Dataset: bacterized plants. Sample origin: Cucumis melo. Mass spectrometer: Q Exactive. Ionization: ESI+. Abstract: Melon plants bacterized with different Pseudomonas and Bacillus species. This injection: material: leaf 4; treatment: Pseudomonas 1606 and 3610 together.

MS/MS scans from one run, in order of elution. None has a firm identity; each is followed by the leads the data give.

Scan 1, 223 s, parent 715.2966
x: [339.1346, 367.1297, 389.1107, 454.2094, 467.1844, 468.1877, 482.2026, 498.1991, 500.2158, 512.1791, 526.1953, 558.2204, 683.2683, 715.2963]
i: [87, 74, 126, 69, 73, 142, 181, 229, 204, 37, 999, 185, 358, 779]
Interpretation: Ion C36H44N4NaO10+, likely [M+Na]+ of C36H44N4O10; structure open. Class: Tetrapyrroles and derivatives.
Annotated peaks: 339.1346 C19H19N2O4+ | 468.1877 C22H30NO10+ | 482.2026 C23H32NO10+ | 498.1991 C27H29N3NaO5+ | 500.2158 C27H31N3NaO5+ | 526.1953 C28H29N3NaO6+ | 558.2204 C29H33N3NaO7+ | 683.2683 C35H40N4NaO9+ (CH4O lost) | 715.2963 C36H44N4NaO10+ (precursor)

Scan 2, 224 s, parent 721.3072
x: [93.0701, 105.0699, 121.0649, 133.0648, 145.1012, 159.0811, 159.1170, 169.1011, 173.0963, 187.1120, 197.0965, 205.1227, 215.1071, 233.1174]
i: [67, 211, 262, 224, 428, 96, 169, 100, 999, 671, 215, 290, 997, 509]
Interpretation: Candidate ion formulas, none certain: C36H49O15+ 0.80. Top candidate: [M+H]+ of C36H48O15. Assuming C36H49O15+: fragment formulas: 233.1174 C14H17O3+, 215.1071 C14H15O2+, 205.1227 C13H17O2+, 197.0965 C14H13O+, 187.1120 C13H15O+, 173.0963 C12H13O+, 169.1011 C13H13+, 159.1170 C12H15+, 159.0811 C11H11O+, 145.1012 C11H13+, 133.0648 C9H9O+, 121.0649 C8H9O+, 105.0699 C8H9+, 93.0701 C7H9+.

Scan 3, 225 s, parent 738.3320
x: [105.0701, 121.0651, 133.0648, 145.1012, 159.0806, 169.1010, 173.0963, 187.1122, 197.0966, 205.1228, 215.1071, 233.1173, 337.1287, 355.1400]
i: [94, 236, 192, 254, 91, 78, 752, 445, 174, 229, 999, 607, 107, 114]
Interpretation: Low-mass fragments fit 169.1010 C13H13+, 145.1012 C11H13+, 121.0651 C8H9O+, 105.0701 C8H9+. Candidate ion formulas, none certain: C29H57NO18P+ 0.28; C34H53NNaO15+ 0.10.

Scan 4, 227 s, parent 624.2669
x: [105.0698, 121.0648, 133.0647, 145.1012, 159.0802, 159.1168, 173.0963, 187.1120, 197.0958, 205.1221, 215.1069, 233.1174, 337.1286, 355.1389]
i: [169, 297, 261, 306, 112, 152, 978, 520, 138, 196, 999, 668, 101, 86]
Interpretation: Candidate ion formulas, none certain: C30H42NO13+ 0.71. Top candidate: [M+NH4]+ of C30H38O13. Assuming C30H42NO13+: main product ions: 355.1389 C17H23O8+, 337.1286 C17H21O7+, 233.1174 C14H17O3+, 215.1069 C14H15O2+, 205.1221 C13H17O2+, 197.0958 C14H13O+, 187.1120 C13H15O+, 173.0963 C12H13O+, 159.1168 C12H15+, 159.0802 C11H11O+, 145.1012 C11H13+, 133.0647 C9H9O+, 121.0648 C8H9O+, 105.0698 C8H9+.

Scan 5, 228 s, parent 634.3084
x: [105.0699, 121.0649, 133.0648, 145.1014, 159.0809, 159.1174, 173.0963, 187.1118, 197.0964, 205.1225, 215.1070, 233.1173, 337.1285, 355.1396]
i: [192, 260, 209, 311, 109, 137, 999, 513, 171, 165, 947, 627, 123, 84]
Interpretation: Candidate ion formulas, none certain: C29H48NO14+ 0.82. Top candidate: [M+NH4]+ of C29H44O14. Assuming C29H48NO14+: peaks explained: 355.1396 C17H23O8+, 337.1285 C17H21O7+, 233.1173 C14H17O3+, 215.1070 C14H15O2+, 205.1225 C13H17O2+, 197.0964 C14H13O+, 187.1118 C13H15O+, 173.0963 C12H13O+, 159.1174 C12H15+, 159.0809 C11H11O+, 145.1014 C11H13+, 133.0648 C9H9O+, 121.0649 C8H9O+, 105.0699 C8H9+.

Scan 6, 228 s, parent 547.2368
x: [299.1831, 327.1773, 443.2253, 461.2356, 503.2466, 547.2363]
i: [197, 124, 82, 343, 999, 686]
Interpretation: Ion formula probably C23H40NaO13+.
Annotated peaks: 299.1831 C14H28NaO5+ | 327.1773 C15H28NaO6+ | 443.2253 C20H36NaO9+ | 461.2356 C20H38NaO10+ (C3H2O3 lost) | 503.2466 C22H40NaO11+ (CO2 lost) | 547.2363 C23H40NaO13+ (precursor)

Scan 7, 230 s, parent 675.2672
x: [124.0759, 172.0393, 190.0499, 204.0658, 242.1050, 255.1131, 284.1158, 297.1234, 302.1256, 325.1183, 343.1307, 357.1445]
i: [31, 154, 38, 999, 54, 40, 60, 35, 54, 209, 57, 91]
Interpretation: Ion formula probably C35H39N4O10+. Class: Tetrapyrroles and derivatives.
Annotated peaks: 172.0393 C10H6NO2+ | 204.0658 C11H10NO3+ | 255.1131 C15H15N2O2+ | 325.1183 C18H17N2O4+ | 357.1445 C19H21N2O5+

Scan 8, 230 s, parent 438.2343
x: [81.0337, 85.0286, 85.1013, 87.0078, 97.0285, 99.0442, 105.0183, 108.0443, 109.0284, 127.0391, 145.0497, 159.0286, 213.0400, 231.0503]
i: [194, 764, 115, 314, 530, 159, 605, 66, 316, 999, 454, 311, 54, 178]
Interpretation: Ion formula probably C19H36NO10+.
Annotated peaks: 81.0337 C5H5O+ | 85.0286 C4H5O2+ | 85.1013 C6H13+ | 87.0078 C3H3O3+ | 97.0285 C5H5O2+ | 99.0442 C5H7O2+ | 105.0183 C3H5O4+ | 109.0284 C6H5O2+ | 127.0391 C6H7O3+ | 145.0497 C6H9O4+ | 159.0286 C6H7O5+ | 213.0400 C9H9O6+ | 231.0503 C9H11O7+

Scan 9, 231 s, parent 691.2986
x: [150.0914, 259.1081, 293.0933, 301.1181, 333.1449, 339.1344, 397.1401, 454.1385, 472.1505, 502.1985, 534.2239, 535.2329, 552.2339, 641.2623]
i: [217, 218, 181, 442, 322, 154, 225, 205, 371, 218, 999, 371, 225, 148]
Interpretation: Ion formula probably C36H43N4O10+.
Annotated peaks: 150.0914 C9H12NO+ | 259.1081 C14H15N2O3+ | 301.1181 C16H17N2O4+ | 333.1449 C17H21N2O5+ | 339.1344 C19H19N2O4+ | 397.1401 C21H21N2O6+ | 454.1385 C23H22N2O8+• | 472.1505 C26H22N3O6+ | 502.1985 C28H28N3O6+ | 534.2239 C29H32N3O7+ | 535.2329 C31H35O8+ | 552.2339 C29H34N3O8+ | 641.2623 C35H37N4O8+ (CH6O2 lost)

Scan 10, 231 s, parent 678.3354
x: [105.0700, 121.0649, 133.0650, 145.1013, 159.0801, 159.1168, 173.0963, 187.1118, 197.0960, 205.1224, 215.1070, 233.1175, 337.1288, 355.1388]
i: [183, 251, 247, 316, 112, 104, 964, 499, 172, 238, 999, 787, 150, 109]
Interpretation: Low-mass fragments fit 159.1168 C12H15+, 145.1013 C11H13+, 121.0649 C8H9O+, 105.0700 C8H9+. Candidate ion formulas, none certain: C31H52NO15+ 0.39.

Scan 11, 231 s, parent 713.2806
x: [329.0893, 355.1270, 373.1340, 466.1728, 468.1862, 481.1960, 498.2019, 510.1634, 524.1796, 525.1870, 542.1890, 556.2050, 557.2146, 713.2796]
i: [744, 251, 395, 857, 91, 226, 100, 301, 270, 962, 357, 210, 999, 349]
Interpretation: Ion formula probably C36H42N4NaO10+. Another ion of the same compound would help confirm this.
Annotated peaks: 355.1270 C17H20N2NaO5+ | 510.1634 C27H25N3NaO6+ | 524.1796 C28H27N3NaO6+ | 542.1890 C28H29N3NaO7+ | 556.2050 C29H31N3NaO7+ | 713.2796 C36H42N4NaO10+ (precursor)

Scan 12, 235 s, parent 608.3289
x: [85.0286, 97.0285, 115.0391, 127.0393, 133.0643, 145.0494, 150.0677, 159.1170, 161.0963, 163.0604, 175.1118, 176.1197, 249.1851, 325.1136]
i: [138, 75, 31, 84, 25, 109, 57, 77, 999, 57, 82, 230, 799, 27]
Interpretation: Candidate ion formulas, none certain: C28H50NO13+ 0.83. Top candidate: [M+NH4]+ of C28H46O13. Assuming C28H50NO13+: fragment formulas: 249.1851 C16H25O2+, 175.1118 C12H15O+, 163.0604 C6H11O5+, 161.0963 C11H13O+, 159.1170 C12H15+, 145.0494 C6H9O4+, 127.0393 C6H7O3+, 97.0285 C5H5O2+, 85.0286 C4H5O2+.

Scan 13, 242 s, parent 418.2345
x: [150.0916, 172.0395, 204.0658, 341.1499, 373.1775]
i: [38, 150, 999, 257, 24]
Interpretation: Ion formula probably C22H32N3O5+.
Annotated peaks: 172.0395 C10H6NO2+ | 204.0658 C11H10NO3+ | 341.1499 C19H21N2O4+ (C3H11NO lost)

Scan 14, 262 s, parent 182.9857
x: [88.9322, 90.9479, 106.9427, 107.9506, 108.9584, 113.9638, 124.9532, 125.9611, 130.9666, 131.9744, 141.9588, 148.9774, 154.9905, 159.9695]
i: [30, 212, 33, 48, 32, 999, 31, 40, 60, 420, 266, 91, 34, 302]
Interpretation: Reads as inorganic or metal-containing ion.

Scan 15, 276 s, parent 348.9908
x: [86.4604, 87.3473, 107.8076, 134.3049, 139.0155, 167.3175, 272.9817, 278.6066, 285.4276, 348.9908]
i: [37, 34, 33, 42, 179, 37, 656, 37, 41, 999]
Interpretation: Tentatively Tris(1-chloro-2-propyl)phosphate, CC(CCl)OP(=O)(OC(C)CCl)OC(C)CCl or a related isomer (C9H18Cl3O4P, [M+Na]+).
Candidates for C9H18Cl3O4P [M+Na]+, with the chance of each: Tris(1-chloro-2-propyl)phosphate, CC(CCl)OP(=O)(OC(C)CCl)OC(C)CCl 0.16 | Tris(2-chloropropyl) phosphate, CC(Cl)COP(=O)(OCC(C)Cl)OCC(C)Cl 0.12 | Tris(3-chloropropyl) phosphate, O=P(OCCCCl)(OCCCCl)OCCCCl 0.08 | not listed 0.64

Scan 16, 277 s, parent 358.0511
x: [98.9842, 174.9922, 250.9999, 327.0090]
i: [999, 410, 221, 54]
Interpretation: Ion formula probably C10H24Cl3NO4P+. Class: Organic phosphoric acids and derivatives.
Annotated peaks: 327.0090 C9H19Cl3O4P+ (CH5N lost)
Candidates for C10H20Cl3O4P [M+NH4]+, with the chance of each: CC(CCl)OP(=O)(OC(C)CCl)OC(C)CCCl (in silico) 0.06 | O=P(OCCCCl)(OCCCCl)OCCCCCl (in silico) 0.05 | CCC(Cl)COP(=O)(OCC(C)Cl)OCC(C)Cl (in silico) 0.05 | not listed 0.84

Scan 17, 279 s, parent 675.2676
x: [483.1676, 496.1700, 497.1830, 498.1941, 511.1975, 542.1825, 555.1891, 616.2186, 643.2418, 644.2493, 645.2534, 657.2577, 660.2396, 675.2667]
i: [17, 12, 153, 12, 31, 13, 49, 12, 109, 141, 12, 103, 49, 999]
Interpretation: Precursor loses H2O to 657.2577, CH4O to 643.2418. Candidate ion formulas, none certain: C35H39N4O10+ 0.30.

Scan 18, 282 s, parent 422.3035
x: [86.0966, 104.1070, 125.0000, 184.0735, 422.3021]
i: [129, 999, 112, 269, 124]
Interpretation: Ion formula probably C21H45NO5P+.
Annotated peaks: 86.0966 C5H12N+ | 104.1070 C5H14NO+ | 125.0000 C2H6O4P+ | 184.0735 C5H15NO4P+ | 422.3021 C21H45NO5P+ (precursor)
Candidates for C21H45NO5P [M]+, with the chance of each: CCCCCCCCCCCCCCCC(=O)OP(=O)(O)OCC[N+](C)(C)C 0.10 | not listed 0.90

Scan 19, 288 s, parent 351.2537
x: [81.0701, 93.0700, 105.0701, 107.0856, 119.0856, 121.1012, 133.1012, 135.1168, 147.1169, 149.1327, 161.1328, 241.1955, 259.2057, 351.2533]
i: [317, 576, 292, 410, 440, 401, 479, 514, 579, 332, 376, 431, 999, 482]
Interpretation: Ion C21H35O4+, likely [M+H]+ of C21H34O4; structure open.
Annotated peaks: 81.0701 C6H9+ | 93.0700 C7H9+ | 105.0701 C8H9+ | 107.0856 C8H11+ | 119.0856 C9H11+ | 121.1012 C9H13+ | 133.1012 C10H13+ | 135.1168 C10H15+ | 147.1169 C11H15+ | 149.1327 C11H17+ | 161.1328 C12H17+ | 241.1955 C18H25+ | 259.2057 C18H27O+ (C3H8O3 lost) | 351.2533 C21H35O4+ (precursor)

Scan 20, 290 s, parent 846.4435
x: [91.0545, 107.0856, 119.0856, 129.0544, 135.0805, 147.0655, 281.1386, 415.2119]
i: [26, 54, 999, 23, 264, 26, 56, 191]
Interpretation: Low-mass fragments fit 135.0805 C9H11O+, 119.0856 C9H11+, 107.0856 C8H11+.

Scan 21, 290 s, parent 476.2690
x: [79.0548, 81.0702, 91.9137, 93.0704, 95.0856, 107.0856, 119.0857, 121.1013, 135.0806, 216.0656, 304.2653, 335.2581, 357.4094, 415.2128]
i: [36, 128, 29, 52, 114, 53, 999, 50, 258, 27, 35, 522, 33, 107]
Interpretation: Candidate ion formulas, none certain: C23H42NO7S+ 0.69. Assuming C23H42NO7S+: peaks explained: 335.2581 C21H35O3+, 135.0806 C9H11O+, 121.1013 C9H13+, 119.0857 C9H11+, 107.0856 C8H11+, 95.0856 C7H11+, 93.0704 C7H9+, 81.0702 C6H9+.

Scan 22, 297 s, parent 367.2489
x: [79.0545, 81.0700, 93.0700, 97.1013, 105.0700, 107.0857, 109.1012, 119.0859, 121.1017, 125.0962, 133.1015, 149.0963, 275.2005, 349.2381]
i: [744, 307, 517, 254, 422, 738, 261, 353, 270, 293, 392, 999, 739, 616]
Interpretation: A weak lead: MG 18:4;O, C21H34O5, [M+H]+.
Annotated peaks: 79.0545 C6H7+ | 81.0700 C6H9+ | 93.0700 C7H9+ | 97.1013 C7H13+ | 105.0700 C8H9+ | 107.0857 C8H11+ | 109.1012 C8H13+ | 119.0859 C9H11+ | 121.1017 C9H13+ | 125.0962 C8H13O+ | 133.1015 C10H13+ | 149.0963 C10H13O+ | 275.2005 C18H27O2+ (C3H8O3 lost) | 349.2381 C21H33O4+ (H2O lost)

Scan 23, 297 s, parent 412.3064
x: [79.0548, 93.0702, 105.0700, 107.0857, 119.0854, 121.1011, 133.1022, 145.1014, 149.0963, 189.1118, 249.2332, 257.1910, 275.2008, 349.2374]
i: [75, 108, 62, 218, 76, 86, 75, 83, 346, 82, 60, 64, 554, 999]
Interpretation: Ion C23H42NO5+, likely [M+NH4]+ of C23H38O5; structure open.
Annotated peaks: 79.0548 C6H7+ | 93.0702 C7H9+ | 105.0700 C8H9+ | 107.0857 C8H11+ | 119.0854 C9H11+ | 121.1011 C9H13+ | 133.1022 C10H13+ | 145.1014 C11H13+ | 149.0963 C10H13O+ | 189.1118 C9H17O4+ | 349.2374 C21H33O4+ (C2H9NO lost)

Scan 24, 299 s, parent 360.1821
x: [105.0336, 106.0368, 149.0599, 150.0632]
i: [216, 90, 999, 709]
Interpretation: Ion formula probably C20H26NO5+.
Annotated peaks: 105.0336 C7H5O+ | 149.0599 C9H9O2+

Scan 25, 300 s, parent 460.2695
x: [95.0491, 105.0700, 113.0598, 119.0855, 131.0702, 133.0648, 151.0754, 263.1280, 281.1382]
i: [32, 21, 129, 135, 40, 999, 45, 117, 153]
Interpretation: Ion formula probably C26H38NO6+.
Annotated peaks: 113.0598 C6H9O2+ | 119.0855 C9H11+ | 131.0702 C6H11O3+ | 133.0648 C9H9O+ | 151.0754 C9H11O2+ | 263.1280 C15H19O4+ | 281.1382 C15H21O5+

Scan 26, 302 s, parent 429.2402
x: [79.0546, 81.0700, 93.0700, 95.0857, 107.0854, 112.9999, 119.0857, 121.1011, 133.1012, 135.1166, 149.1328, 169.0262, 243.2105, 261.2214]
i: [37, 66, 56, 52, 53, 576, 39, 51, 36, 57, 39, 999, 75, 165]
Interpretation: Ion formula probably C22H38O6P+. Another ion of the same compound would help confirm this.
Annotated peaks: 81.0700 C6H9+ | 93.0700 C7H9+ | 95.0857 C7H11+ | 107.0854 C8H11+ | 112.9999 CH6O4P+ | 121.1011 C9H13+ | 135.1166 C10H15+ | 169.0262 C4H10O5P+ | 243.2105 C18H27+ | 261.2214 C18H29O+

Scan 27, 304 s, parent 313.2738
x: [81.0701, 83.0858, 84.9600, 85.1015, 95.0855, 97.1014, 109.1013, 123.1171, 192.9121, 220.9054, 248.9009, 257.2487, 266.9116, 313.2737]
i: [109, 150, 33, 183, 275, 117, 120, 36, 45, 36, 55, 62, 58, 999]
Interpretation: Likely the lipid MG 16:0 (C19H38O4, [M+H-H2O]+).
Annotated peaks: 81.0701 C6H9+ | 83.0858 C6H11+ | 85.1015 C6H13+ | 95.0855 C7H11+ | 97.1014 C7H13+ | 109.1013 C8H13+ | 123.1171 C9H15+ | 257.2487 C16H33O2+ (C3H4O lost) | 313.2737 C19H37O3+ (precursor)

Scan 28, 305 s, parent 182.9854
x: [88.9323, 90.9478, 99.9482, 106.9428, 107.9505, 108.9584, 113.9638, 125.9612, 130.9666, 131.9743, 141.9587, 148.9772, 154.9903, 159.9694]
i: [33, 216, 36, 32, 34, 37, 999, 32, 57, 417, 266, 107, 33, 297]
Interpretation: Reads as inorganic or metal-containing ion.

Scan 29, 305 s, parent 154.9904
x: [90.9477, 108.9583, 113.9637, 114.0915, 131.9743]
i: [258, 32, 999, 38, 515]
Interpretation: Reads as inorganic or metal-containing ion.
